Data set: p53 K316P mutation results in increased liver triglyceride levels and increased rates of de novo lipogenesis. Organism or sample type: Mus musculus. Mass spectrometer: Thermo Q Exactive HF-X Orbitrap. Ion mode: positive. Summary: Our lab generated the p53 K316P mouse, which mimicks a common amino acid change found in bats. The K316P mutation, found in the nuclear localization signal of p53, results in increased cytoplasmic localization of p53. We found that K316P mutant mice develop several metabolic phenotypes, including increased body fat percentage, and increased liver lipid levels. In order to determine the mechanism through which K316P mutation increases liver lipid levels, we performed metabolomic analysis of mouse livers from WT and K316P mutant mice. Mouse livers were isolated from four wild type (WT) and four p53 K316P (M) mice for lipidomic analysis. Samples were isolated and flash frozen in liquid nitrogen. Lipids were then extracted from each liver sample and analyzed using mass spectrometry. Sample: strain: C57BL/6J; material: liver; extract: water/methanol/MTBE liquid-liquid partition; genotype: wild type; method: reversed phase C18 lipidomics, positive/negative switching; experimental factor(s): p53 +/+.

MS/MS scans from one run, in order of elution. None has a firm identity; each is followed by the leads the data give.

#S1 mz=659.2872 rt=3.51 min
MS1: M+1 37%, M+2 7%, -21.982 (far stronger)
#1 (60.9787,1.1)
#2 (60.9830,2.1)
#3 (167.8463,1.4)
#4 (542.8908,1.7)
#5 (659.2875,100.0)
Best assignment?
Ion formula probably C33H50NaO8P2+. Another ion of the same compound would help confirm this.

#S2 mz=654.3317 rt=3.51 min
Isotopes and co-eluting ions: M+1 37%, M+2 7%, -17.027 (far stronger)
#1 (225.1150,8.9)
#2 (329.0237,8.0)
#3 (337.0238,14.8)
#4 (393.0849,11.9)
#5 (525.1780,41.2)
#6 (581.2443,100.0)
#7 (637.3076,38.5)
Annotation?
[M+NH4]+ of C33H50O8P2; best candidate, uncertain: CC(C)(C)c1ccc(OP2(=O)OCC3(CO2)COP(=O)(Oc2ccc(C(C)(C)C)cc2C(C)(C)C)OC3)c(C(C)(C)C)c1. Class: Organic phosphoric acids and derivatives. (p = 0.65).
Annotated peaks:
- 337.0238 = C11H15O8P2+
- 581.2443 = C29H43O8P2+ loss of C4H11N
- 637.3076 = C33H51O8P2+ loss of NH3
Structure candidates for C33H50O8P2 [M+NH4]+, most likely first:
- CC(C)(C)c1ccc(OP2(=O)OCC3(CO2)COP(=O)(Oc2ccc(C(C)(C)C)cc2C(C)(C)C)OC3)c(C(C)(C)C)c1, p=0.65
- other, p=0.35

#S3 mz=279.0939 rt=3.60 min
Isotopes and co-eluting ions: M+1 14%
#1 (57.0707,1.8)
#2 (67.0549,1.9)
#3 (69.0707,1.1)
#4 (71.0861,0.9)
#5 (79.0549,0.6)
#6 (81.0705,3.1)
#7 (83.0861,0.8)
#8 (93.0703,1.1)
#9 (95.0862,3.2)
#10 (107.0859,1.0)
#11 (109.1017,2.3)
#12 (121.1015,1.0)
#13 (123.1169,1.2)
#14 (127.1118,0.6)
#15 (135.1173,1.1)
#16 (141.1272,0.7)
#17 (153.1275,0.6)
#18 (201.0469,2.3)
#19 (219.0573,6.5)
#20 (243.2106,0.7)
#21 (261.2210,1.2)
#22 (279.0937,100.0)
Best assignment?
Ion formula C18H16OP+; adduct and structure open.

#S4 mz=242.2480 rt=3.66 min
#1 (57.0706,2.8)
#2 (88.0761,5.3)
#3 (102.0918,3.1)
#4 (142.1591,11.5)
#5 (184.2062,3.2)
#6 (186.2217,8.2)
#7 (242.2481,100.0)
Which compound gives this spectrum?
Ion C15H32NO+, likely [M+H]+ of C15H31NO; structure open. (p = 0.82) The spectrum may be mixed.
Annotated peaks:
- 57.0706 = C4H9+
- 88.0761 = C4H10NO+
- 102.0918 = C5H12NO+
- 142.1591 = C9H20N+
- 184.2062 = C12H26N+ loss of C3H6O
- 186.2217 = C12H28N+ loss of C3H4O
- 242.2481 = C15H32NO+ precursor

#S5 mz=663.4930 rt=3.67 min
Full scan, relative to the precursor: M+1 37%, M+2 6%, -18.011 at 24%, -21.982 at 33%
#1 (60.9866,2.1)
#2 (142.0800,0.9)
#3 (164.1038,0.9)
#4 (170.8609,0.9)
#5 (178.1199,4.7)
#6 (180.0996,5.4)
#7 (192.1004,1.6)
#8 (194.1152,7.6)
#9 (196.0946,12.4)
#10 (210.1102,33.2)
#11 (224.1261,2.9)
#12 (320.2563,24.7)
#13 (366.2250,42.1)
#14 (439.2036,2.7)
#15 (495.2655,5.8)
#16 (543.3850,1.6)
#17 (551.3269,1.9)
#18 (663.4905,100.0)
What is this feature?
Ion formula probably C36H68N2NaO7+. This spectrum alone may not be enough to confirm it. (p = 0.66).
Annotated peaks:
- 178.1199 = C9H17NNaO+
- 180.0996 = C8H15NNaO2+
- 194.1152 = C9H17NNaO2+
- 196.0946 = C8H15NNaO3+
- 210.1102 = C9H17NNaO3+
- 224.1261 = C10H19NNaO3+
- 320.2563 = C18H35NNaO2+
- 366.2250 = C18H33NNaO5+
- 663.4905 = C36H68N2NaO7+ precursor
Structure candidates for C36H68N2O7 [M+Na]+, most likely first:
- CC(C)CCCCCCCCCCCC(=O)OC(CCCCCCCCCCC(C)C)CC(=O)NCC(=O)NC(CO)C(=O)O, p=0.14
- CC(C)CCCCCCCCCCCC(CC(=O)NCC(=O)NC(CO)C(=O)O)OC(=O)CCCCCCCCCCC(C)C (in silico), p=0.08
- CCCCCCCCCCCCCC(=O)OC(CCCCCCCC)CCCCCCCC(=O)NCC(=O)NC(CO)C(=O)O, p=0.05
- Topostin D (D640), CCCCCCCCCCCCCC(CC(=O)NCC(=O)NC(CO)C(=O)O)OC(=O)CCCCCCCCCCCC(C)C, p=0.03
- other, p=0.70

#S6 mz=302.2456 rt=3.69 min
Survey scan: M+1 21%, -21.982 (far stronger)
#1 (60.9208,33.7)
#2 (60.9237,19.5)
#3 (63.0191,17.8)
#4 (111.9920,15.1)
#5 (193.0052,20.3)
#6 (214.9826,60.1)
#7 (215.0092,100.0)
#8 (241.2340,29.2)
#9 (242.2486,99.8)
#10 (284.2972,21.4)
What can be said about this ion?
Ion formula C18H33NNaO+; adduct and structure open. Another ion of the same compound would help confirm this.

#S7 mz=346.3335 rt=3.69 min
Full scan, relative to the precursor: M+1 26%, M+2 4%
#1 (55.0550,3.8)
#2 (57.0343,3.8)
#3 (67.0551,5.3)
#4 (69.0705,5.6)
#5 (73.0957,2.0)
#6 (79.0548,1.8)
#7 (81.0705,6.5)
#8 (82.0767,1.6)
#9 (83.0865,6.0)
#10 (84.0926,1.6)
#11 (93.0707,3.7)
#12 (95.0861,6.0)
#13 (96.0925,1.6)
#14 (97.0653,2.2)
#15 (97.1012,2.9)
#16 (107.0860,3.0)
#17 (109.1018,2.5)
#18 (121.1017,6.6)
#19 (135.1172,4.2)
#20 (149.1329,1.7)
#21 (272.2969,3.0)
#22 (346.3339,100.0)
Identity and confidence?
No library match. Formula: undetermined. By mass alone: 135.1172 C10H15+, 121.1017 C9H13+, 109.1018 C8H13+, 107.0860 C8H11+, 97.1012 C7H13+, 97.0653 C6H9O+, 95.0861 C7H11+, 93.0707 C7H9+, 83.0865 C6H11+, 81.0705 C6H9+, 79.0548 C6H7+, 69.0705 C5H9+, 67.0551 C5H7+, 57.0343 C3H5O+, 55.0550 C4H7+.

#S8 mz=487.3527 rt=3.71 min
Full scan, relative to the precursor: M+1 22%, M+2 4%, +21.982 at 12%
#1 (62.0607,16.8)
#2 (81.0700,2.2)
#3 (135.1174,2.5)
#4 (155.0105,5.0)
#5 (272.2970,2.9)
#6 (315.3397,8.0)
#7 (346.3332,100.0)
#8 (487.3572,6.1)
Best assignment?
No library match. Formula candidates: C29H47N2O4+ (score 0.58, explains 68%). The first would be C29H46N2O4 as [M+H]+. By mass alone: 62.0607 C2H8NO+.

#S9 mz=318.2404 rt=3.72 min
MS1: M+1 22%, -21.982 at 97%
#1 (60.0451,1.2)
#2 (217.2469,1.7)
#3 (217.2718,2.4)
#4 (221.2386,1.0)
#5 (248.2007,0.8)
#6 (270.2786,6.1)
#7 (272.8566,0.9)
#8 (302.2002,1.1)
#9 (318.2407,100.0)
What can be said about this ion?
Ion formula C18H33NNaO2+; adduct and structure open. Another ion of the same compound would help confirm this.

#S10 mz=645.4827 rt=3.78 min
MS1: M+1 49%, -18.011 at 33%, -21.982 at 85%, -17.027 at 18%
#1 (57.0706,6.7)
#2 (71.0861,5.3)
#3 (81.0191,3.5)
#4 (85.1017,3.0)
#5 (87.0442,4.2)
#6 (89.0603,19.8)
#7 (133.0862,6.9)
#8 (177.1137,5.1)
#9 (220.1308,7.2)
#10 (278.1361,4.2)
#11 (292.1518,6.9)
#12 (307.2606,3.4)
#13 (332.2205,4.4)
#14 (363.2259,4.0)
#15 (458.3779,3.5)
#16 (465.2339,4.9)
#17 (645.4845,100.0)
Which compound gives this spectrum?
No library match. Formula: undetermined. By mass alone: 89.0603 C4H9O2+, 87.0442 C4H7O2+, 85.1017 C6H13+, 71.0861 C5H11+, 57.0706 C4H9+. Possible markers: 89.0603 (polyethylene glycol unit).

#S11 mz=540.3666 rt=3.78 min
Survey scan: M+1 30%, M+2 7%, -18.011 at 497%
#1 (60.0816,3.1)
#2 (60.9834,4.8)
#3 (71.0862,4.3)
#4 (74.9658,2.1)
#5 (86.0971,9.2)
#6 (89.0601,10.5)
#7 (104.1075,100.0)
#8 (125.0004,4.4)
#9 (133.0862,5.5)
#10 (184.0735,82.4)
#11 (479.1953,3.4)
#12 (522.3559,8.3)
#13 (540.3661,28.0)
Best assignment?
Tentatively the lipid LPC 18:0;O (C26H54NO8P, [M+H]+). (p = 0.82).
Annotated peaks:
- 71.0862 = C5H11+
- 86.0971 = C5H12N+
- 89.0601 = C4H9O2+
- 104.1075 = C5H14NO+
- 125.0004 = C2H6O4P+
- 133.0862 = C6H13O3+
- 184.0735 = C5H15NO4P+
- 522.3559 = C26H53NO7P+ loss of H2O
- 540.3661 = C26H55NO8P+ precursor

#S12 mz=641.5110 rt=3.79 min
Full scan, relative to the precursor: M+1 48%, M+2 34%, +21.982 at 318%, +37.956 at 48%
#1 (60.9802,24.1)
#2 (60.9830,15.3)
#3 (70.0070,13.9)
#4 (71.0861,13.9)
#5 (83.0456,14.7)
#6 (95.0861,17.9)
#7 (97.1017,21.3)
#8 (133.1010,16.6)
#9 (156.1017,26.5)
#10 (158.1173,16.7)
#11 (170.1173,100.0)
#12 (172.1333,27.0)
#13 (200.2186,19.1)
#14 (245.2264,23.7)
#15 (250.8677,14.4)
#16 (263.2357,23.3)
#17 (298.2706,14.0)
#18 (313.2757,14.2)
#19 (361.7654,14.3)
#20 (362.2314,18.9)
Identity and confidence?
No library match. Formula: undetermined. By mass alone: 133.1010 C10H13+, 97.1017 C7H13+, 95.0861 C7H11+, 71.0861 C5H11+.

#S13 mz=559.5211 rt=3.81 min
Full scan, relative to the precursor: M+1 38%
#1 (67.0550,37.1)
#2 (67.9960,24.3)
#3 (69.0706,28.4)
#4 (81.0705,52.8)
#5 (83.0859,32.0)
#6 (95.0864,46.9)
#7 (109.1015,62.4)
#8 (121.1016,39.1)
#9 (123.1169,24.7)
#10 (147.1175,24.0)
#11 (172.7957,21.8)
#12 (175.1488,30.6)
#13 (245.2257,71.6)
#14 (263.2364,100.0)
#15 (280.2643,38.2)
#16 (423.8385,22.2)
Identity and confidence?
Ion formula C36H67N2O2+; adduct and structure open. (p = 0.99).
Annotated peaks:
- 67.0550 = C5H7+
- 69.0706 = C5H9+
- 81.0705 = C6H9+
- 83.0859 = C6H11+
- 95.0864 = C7H11+
- 109.1015 = C8H13+
- 121.1016 = C9H13+
- 123.1169 = C9H15+
- 147.1175 = C11H15+
- 175.1488 = C13H19+
- 280.2643 = C18H34NO+

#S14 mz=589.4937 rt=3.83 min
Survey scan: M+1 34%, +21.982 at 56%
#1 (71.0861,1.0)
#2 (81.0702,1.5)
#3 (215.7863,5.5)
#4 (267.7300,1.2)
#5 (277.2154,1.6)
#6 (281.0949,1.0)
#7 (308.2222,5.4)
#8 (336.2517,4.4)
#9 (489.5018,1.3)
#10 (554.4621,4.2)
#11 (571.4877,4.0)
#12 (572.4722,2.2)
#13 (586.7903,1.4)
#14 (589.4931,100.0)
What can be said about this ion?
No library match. Formula: undetermined. By mass alone: 81.0702 C6H9+, 71.0861 C5H11+.

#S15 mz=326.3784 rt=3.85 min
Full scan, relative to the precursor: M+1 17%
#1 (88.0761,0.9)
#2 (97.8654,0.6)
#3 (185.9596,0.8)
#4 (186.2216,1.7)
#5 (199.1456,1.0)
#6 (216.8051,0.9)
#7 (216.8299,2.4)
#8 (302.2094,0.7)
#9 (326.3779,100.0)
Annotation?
Ion formula probably C22H48N+.
